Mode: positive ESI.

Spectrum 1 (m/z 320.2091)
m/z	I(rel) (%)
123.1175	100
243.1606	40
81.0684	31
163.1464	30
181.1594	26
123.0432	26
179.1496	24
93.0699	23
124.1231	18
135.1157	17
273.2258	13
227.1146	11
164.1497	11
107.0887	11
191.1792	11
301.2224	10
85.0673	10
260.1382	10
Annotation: Tentative composition C15H30NO6+. A better scan would help confirm this. It comes off at 3.4 min.
Annotated peaks: m/z 243.1606 C13H23O4+; m/z 191.1792 C14H23+; m/z 181.1594 C12H21O+; m/z 123.1175 C9H15+; m/z 123.0432 C7H7O2+; m/z 93.0699 C7H9+

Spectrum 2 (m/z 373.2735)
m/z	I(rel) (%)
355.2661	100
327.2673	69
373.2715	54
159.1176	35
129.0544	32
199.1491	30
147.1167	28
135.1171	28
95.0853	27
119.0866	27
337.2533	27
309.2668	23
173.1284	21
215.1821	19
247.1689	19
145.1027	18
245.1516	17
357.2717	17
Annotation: Composition C24H37O3+; not identified further. Class: Steroids and steroid derivatives. It comes off at 3.5 min.
Possible structures for C24H38O4 [M+H-H2O]+ (probability): 12-Ketolithocholic acid, CC(CCC(=O)O)C1CCC2C3CCC4CC(O)CCC4(C)C3CC(=O)C12C: 0.48; 3a,7k-chenodeoxy-cholic-acid, CC(CCC(=O)O)C1CCC2C3C(=O)CC4CC(O)CCC4(C)C3CCC12C: 0.07; 7beta-Hydroxy-12-oxo-5beta-cholan-24-oic Acid, CC(CCC(=O)O)C1CCC2C3C(O)CC4CCCCC4(C)C3CC(=O)C12C: 0.04; other: 0.41
Annotated peaks: m/z 373.2715 precursor; m/z 337.2533 C24H33O+; m/z 327.2673 C23H35O+; m/z 247.1689 C16H23O2+; m/z 199.1491 C15H19+; m/z 159.1176 C12H15+; m/z 147.1167 C11H15+; m/z 135.1171 C10H15+; m/z 129.0544 C6H9O3+; m/z 119.0866 C9H11+; m/z 95.0853 C7H11+

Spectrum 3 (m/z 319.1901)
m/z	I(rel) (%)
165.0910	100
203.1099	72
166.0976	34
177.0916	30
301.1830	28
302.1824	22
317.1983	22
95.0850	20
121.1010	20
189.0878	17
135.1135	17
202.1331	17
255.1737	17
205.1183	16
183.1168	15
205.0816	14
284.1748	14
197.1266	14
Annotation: Composition C19H27O4+; not identified further. It comes off at 3.3 min.

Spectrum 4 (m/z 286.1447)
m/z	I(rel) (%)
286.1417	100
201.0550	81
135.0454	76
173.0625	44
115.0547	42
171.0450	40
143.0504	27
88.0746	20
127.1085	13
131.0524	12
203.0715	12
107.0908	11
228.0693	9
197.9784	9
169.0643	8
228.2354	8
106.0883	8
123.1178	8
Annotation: Composition C17H20NO3+; not identified further. It comes off at 3.7 min.

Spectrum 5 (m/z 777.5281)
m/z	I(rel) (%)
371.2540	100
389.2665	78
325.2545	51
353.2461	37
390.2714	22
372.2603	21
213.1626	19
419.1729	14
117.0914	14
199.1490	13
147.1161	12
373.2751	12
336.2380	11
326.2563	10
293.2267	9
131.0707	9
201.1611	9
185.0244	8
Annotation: Composition C48H73O8+; not identified further. Class: Steroids and steroid derivatives. It comes off at 3.6 min.
Annotated peaks: m/z 419.1729 C22H27O8+; m/z 389.2665 C24H37O4+; m/z 373.2751 C24H37O3+; m/z 353.2461 C24H33O2+; m/z 325.2545 C23H33O+; m/z 293.2267 C22H29+; m/z 213.1626 C16H21+; m/z 199.1490 C15H19+; m/z 147.1161 C11H15+; m/z 131.0707 C6H11O3+; m/z 117.0914 C6H13O2+

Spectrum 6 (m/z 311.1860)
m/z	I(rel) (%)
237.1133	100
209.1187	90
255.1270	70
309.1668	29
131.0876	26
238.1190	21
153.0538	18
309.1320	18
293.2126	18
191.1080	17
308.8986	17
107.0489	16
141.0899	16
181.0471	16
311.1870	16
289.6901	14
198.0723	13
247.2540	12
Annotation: Tentative composition C17H27O5+. A better scan would help confirm this. It comes off at 3.4 min.

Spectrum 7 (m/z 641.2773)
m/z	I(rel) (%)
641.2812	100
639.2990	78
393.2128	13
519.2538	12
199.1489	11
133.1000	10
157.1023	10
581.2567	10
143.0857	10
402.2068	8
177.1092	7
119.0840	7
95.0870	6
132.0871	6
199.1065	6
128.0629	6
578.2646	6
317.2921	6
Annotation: Neutral losses: C2H4O2 to 581.2567. Low-mass fragments fit 157.1023 C12H13+, 143.0857 C11H11+. It comes off at 3.5 min.

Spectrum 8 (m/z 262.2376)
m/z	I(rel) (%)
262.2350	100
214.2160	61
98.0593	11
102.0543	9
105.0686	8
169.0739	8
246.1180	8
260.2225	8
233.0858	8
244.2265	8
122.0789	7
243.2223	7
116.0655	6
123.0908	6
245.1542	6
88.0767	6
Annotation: Neutral losses: H2O to 244.2265. Tentative formulas, best first: C14H32NO3+ (48% of fragment height). Under C14H32NO3+: peaks explained: 244.2265 C14H30NO2+, 214.2160 C13H28NO+, 102.0543 C4H8NO2+, 98.0593 C5H8NO+, 88.0767 C4H10NO+. It comes off at 3.2 min.

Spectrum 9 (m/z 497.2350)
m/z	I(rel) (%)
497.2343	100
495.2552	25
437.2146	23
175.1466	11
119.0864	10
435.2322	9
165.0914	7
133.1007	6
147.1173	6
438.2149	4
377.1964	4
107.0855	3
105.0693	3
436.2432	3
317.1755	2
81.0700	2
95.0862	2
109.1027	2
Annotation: Tentative composition C23H38NaO10+. It comes off at 3.6 min.
Annotated peaks: m/z 497.2343 precursor; m/z 437.2146 C21H34NaO8+; m/z 436.2432 C22H37NaO7+•; m/z 377.1964 C21H29O6+; m/z 165.0914 C10H13O2+; m/z 147.1173 C11H15+; m/z 133.1007 C10H13+; m/z 119.0864 C9H11+; m/z 107.0855 C8H11+; m/z 105.0693 C8H9+; m/z 95.0862 C7H11+; m/z 81.0700 C6H9+

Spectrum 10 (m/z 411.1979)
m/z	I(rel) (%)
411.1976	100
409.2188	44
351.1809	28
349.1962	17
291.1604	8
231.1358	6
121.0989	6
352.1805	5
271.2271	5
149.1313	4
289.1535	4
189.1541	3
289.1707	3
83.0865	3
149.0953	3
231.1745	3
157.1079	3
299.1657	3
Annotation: Composition C19H32NaO8+; not identified further. A better scan would help confirm this. It comes off at 3.4 min.

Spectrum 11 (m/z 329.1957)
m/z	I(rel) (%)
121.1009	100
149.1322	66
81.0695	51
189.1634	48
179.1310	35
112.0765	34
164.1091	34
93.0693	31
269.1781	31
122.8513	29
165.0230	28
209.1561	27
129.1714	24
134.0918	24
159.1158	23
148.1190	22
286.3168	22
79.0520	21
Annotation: Composition C17H29O6+; not identified further. A better scan would help confirm this. It comes off at 3.4 min.

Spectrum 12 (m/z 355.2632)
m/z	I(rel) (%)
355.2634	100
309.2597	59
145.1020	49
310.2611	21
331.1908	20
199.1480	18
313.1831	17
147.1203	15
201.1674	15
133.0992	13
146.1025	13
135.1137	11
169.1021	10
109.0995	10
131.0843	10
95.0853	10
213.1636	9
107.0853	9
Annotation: Composition C24H35O2+; not identified further. A better scan would help confirm this. It comes off at 3.5 min.
Annotated peaks: m/z 355.2634 precursor; m/z 309.2597 C23H33+; m/z 213.1636 C16H21+; m/z 199.1480 C15H19+; m/z 169.1021 C13H13+; m/z 145.1020 C11H13+; m/z 107.0853 C8H11+; m/z 95.0853 C7H11+

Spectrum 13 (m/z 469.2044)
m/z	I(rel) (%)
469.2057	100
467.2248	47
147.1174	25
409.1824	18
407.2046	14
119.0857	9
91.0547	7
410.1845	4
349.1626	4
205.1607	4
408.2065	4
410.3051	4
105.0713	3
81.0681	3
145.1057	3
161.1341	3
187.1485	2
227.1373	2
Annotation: Ion C21H34NaO10+, likely [M+Na]+ of C21H34O10; structure open. A better scan would help confirm this. It comes off at 3.2 min.
Annotated peaks: m/z 469.2057 precursor; m/z 409.1824 C19H30NaO8+; m/z 407.2046 C20H32NaO7+; m/z 187.1485 C14H19+; m/z 147.1174 C11H15+; m/z 119.0857 C9H11+; m/z 91.0547 C7H7+

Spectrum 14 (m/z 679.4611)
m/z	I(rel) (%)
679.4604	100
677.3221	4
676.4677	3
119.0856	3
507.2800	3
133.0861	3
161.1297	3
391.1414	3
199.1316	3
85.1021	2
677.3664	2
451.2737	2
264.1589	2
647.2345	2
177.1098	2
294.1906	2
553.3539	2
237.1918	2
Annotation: Composition C33H68NaO12+; not identified further. This ion alone may not settle the call. It comes off at 3.3 min.

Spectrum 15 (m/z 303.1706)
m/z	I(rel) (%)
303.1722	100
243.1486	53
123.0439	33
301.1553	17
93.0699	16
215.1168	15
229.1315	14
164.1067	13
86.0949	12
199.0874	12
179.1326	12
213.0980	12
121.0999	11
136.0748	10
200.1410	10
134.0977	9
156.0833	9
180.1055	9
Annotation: Ion C17H23N2O3+, likely [M+H]+ of C17H22N2O3; structure open. It comes off at 3.1 min.
Annotated peaks: m/z 303.1722 precursor; m/z 243.1486 C15H19N2O+; m/z 215.1168 C13H15N2O+; m/z 199.0874 C12H11N2O+; m/z 164.1067 C10H14NO+; m/z 136.0748 C8H10NO+; m/z 123.0439 C7H7O2+; m/z 93.0699 C7H9+

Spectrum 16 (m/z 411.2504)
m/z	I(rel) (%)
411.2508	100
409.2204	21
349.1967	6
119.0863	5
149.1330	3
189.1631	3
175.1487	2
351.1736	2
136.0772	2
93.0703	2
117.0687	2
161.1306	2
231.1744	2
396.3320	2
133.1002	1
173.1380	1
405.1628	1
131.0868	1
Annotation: Tentative composition C24H36NaO4+. A better scan would help confirm this. It comes off at 3.6 min.

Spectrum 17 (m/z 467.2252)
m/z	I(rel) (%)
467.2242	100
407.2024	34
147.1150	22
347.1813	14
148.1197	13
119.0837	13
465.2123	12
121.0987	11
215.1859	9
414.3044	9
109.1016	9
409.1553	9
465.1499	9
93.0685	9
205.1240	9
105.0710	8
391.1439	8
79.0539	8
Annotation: Tentative composition C22H36NaO9+. It comes off at 3.3 min.

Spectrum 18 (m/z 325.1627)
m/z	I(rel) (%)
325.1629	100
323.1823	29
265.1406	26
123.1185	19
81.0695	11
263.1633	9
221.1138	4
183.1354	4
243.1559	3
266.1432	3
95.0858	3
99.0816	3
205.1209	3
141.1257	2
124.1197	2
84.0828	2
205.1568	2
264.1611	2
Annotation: Ion C15H26NaO6+, likely [M+Na]+ of C15H26O6; structure open. It comes off at 3.4 min.
Possible structures for C15H26O6 [M+Na]+ (probability): 2,2-bis(acetyloxymethyl)heptyl acetate, CCCCCC(COC(C)=O)(COC(C)=O)COC(C)=O: 0.08; (3,6-diacetyloxy-2,4-dimethylheptyl) acetate, CC(=O)OCC(C)C(OC(C)=O)C(C)CC(C)OC(C)=O: 0.08; other: 0.84
Annotated peaks: m/z 325.1629 precursor; m/z 265.1406 C13H22NaO4+; m/z 263.1633 C14H24NaO3+; m/z 243.1559 C11H24NaO4+; m/z 221.1138 C11H18NaO3+; m/z 205.1568 C12H22NaO+; m/z 205.1209 C11H18NaO2+; m/z 183.1354 C9H20NaO2+; m/z 95.0858 C7H11+; m/z 81.0695 C6H9+

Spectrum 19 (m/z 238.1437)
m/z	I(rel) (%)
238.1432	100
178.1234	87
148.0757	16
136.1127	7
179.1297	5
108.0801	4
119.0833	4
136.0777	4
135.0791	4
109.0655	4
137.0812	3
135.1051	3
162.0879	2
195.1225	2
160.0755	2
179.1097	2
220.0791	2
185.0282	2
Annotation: Ion C13H20NO3+, likely [M+H]+ of C13H19NO3; structure open. It comes off at 3.2 min.
Annotated peaks: m/z 238.1432 precursor; m/z 178.1234 C11H16NO+; m/z 148.0757 C9H10NO+; m/z 136.1127 C9H14N+; m/z 109.0655 C7H9O+; m/z 108.0801 C7H10N+

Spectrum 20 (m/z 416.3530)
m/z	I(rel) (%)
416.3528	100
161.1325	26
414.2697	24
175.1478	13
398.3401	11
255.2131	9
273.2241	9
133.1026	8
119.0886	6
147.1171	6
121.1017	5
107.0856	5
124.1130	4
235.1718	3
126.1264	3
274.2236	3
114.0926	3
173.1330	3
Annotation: Composition C27H46NO2+; not identified further. A better scan would help confirm this. It comes off at 3.5 min.

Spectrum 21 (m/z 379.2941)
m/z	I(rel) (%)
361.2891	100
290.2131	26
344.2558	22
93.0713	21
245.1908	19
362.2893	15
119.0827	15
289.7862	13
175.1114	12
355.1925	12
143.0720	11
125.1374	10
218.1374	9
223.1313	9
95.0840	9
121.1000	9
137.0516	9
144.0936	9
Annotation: Tentative composition C22H39N2O3+. A better scan would help confirm this. It comes off at 3.5 min.

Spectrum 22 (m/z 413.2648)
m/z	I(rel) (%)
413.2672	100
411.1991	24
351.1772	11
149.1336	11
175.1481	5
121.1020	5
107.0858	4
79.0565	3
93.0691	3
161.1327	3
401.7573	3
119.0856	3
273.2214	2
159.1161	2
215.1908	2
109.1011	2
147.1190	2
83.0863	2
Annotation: Tentative composition C24H38NaO4+. A better scan would help confirm this. It comes off at 3.5 min.

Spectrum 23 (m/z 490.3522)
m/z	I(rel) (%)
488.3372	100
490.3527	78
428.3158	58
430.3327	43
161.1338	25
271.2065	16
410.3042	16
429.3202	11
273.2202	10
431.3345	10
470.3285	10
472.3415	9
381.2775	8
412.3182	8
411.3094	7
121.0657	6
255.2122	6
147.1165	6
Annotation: Ion C29H48NO5+, likely [M+H]+ of C29H47NO5; structure open. It comes off at 3.3 min.

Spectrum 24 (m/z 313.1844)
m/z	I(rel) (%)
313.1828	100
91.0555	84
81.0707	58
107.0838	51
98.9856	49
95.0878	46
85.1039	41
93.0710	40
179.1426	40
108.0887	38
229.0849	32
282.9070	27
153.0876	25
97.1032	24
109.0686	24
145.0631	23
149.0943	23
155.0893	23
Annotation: Tentative composition C17H29O3S+. A better scan would help confirm this. Much of the strong signal is not assigned to this ion. It comes off at 3.5 min.

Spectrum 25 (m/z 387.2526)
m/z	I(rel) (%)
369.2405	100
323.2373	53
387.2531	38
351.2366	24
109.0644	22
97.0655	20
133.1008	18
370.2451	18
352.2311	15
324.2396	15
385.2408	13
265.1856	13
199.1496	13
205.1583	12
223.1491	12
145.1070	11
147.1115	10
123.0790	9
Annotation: Ion C24H35O4+, likely [M+H]+ of C24H34O4; structure open. It comes off at 3.3 min.
Possible structures (probability): 3,12-Dioxochol-4-en-24-oic Acid, CC(CCC(=O)O)C1CCC2C3CCC4=CC(=O)CCC4(C)C3CC(=O)C12C as [M+H]+: 0.22; 3,12-Dioxo-5beta-chol-14-en-24-oic Acid, CC(CCC(=O)O)C1CC=C2C3CCC4CC(=O)CCC4(C)C3CC(=O)C21C as [M+H]+: 0.05; 3,12-Dioxo-5beta-chol-8(14)-en-24-oic Acid, CC(CCC(=O)O)C1CCC2=C3CCC4CC(=O)CCC4(C)C3CC(=O)C21C as [M+H]+: 0.05; CC(CCC(=O)O)C1CCC2C3C(O)CC4CC(O)CCC4(C)C3C(=O)C(O)C12C as [M+H-2H2O]+: 0.04; other: 0.64
Annotated peaks: m/z 387.2531 precursor; m/z 369.2405 C24H33O3+; m/z 323.2373 C23H31O+; m/z 223.1491 C17H19+; m/z 205.1583 C14H21O+; m/z 133.1008 C10H13+; m/z 109.0644 C7H9O+; m/z 97.0655 C6H9O+

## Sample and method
Species: Homo sapiens
Instrument: maXis
This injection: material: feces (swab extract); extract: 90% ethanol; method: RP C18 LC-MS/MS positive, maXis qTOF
Data set: AMG 500 antibiotics 09222016
